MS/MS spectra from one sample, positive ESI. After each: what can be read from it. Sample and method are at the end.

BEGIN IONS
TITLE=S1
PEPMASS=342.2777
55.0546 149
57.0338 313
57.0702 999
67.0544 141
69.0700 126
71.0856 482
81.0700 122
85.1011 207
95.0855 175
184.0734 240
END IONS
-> Fragments with one fitting formula: 95.0855 C7H11+, 85.1011 C6H13+, 81.0700 C6H9+, 71.0856 C5H11+, 69.0700 C5H9+, 67.0544 C5H7+, 57.0702 C4H9+, 57.0338 C3H5O+, 55.0546 C4H7+. Formula candidates: C23H36NO+, score 0.14. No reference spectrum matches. Observed at 787 s.

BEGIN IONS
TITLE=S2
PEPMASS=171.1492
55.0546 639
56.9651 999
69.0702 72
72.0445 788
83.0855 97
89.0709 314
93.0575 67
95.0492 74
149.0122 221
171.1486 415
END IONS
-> C9H19N2O+; most likely C9H18N2O as [M+H]+. No structure assigned. Confidence 0.93. Observed at 786 s.
Fragment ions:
55.0546 C4H7+
69.0702 C5H9+
72.0445 C3H6NO+ loss of C6H13N
83.0855 C6H11+ loss of C3H8N2O
89.0709 C3H9N2O+ loss of C6H10
171.1486 precursor
Structure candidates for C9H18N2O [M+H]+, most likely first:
3-Cyclohexyl-1,1-dimethylurea, CN(C)C(=O)NC1CCCCC1 (0.38)
other (0.62)

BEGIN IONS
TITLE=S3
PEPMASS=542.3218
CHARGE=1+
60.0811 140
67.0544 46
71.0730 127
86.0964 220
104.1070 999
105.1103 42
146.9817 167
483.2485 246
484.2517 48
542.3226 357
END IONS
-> C26H50NNaO7P+; most likely C26H50NO7P as [M+Na]+. No structure assigned. Likely class: Glycerophospholipids. Confidence 0.97. Observed at 790 s.
Fragment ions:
60.0811 C3H10N+
67.0544 C5H7+
86.0964 C5H12N+
104.1070 C5H14NO+
146.9817 C2H5NaO4P+
483.2485 C23H41NaO7P+ loss of C3H9N
542.3226 precursor

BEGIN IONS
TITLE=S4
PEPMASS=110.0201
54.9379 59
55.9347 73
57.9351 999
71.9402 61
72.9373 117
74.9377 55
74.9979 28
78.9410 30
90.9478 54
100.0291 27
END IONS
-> Likely inorganic or metal-containing ion. Confidence 0.80. Observed at 787 s.

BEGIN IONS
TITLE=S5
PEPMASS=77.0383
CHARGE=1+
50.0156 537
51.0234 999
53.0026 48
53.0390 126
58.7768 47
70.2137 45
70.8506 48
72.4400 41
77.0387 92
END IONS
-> Tentative composition C6H5+. Confidence 0.67. Observed at 784 s.
Fragment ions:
50.0156 C4H2+•
51.0234 C4H3+ loss of C2H2
77.0387 precursor

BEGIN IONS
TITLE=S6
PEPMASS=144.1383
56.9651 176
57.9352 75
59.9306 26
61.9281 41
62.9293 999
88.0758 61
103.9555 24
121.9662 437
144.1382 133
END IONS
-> Ion formula C8H18NO+; adduct and structure open. A better scan would help confirm this. Much of the strong signal is not assigned to this ion. Observed at 785 s.

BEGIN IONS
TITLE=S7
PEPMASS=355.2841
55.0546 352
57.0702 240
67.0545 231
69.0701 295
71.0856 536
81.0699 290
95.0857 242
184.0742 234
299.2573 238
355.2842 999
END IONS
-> Formula candidates: C21H39O4+, score 0.85. The first would be C21H38O4 as [M+H]+. Assuming C21H39O4+: main product ions: 299.2573 C18H35O3+, 95.0857 C7H11+, 81.0699 C6H9+, 71.0856 C5H11+, 69.0701 C5H9+, 67.0545 C5H7+, 57.0702 C4H9+, 55.0546 C4H7+. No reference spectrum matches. Observed at 787 s.

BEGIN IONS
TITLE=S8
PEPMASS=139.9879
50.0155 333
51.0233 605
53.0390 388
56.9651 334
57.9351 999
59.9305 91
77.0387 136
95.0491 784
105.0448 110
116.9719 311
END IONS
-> Formula: undetermined. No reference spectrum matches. Observed at 790 s.

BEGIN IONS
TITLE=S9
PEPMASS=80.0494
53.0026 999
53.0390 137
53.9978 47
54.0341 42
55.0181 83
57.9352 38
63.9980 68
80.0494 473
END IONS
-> Ion formula C5H6N+; adduct and structure open. A better scan would help confirm this. Much of the strong signal is not assigned to this ion. Observed at 786 s.

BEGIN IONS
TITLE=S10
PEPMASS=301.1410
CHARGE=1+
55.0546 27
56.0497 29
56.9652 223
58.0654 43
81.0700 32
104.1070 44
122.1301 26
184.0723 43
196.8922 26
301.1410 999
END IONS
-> Ion formula C16H22NaO4+; adduct and structure open. This ion alone may not settle the call. Observed at 789 s.

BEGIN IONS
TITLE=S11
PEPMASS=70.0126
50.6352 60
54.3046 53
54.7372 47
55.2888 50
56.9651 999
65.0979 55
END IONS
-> Likely inorganic or metal-containing ion. A better scan would help confirm this. Confidence 0.78. Observed at 788 s.

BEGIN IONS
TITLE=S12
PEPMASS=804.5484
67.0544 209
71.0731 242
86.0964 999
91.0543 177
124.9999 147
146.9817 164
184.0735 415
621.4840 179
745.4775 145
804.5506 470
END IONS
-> Precursor loses C3H9N to 745.4775. Fragments with one fitting formula: 91.0543 C7H7+, 86.0964 C5H12N+, 67.0544 C5H7+. Possible markers: 91.0543 (benzyl or tropylium). Formula: undetermined. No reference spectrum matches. Observed at 783 s.

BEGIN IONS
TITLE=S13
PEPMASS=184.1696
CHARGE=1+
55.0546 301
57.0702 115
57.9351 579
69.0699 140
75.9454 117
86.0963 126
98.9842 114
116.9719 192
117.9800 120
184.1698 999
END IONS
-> Tentative composition C11H22NO+. Observed at 783 s.

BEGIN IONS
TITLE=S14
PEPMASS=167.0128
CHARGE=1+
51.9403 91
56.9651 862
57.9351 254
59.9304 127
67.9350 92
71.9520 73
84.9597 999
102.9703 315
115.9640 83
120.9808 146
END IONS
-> Likely inorganic or metal-containing ion. Confidence 0.80. Observed at 788 s.

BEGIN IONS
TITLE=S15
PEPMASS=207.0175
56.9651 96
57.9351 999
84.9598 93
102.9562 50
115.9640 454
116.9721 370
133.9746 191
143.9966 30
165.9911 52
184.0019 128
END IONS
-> Likely inorganic or metal-containing ion. Confidence 0.80. Observed at 790 s.

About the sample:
Organism or sample type: Homo sapiens
Instrument: Q Exactive
Sample: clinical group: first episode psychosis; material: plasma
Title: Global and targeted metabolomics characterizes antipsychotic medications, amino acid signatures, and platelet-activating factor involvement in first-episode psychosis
